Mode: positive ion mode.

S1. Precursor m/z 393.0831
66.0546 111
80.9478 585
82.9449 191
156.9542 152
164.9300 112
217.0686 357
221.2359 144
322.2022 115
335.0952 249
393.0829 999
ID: Reads as metal adduct ion. (p = 0.55). RT 286 s.

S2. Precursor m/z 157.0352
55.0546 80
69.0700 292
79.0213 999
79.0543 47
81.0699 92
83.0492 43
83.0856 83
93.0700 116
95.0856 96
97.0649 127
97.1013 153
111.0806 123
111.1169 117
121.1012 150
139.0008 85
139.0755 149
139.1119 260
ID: Ion formula probably C4H13O2S2+. Much of the strong signal is not assigned to this ion. RT 317 s.

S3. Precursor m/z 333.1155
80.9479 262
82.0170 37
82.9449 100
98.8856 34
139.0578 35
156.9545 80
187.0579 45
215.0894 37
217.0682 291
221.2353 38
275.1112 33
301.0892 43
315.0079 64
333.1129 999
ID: Mass differences fit CH4O to 301.0892, C6H10O4 to 187.0579. RT 306 s.

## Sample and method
Listed for the study as a whole: Synechococcus, environmental samples
Instrument: Q Exactive HF
Preparation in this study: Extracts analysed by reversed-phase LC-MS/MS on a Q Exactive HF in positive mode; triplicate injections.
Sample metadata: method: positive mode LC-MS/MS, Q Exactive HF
Project: DOM Interlab-LCMS 2021 - Lab24
Accession: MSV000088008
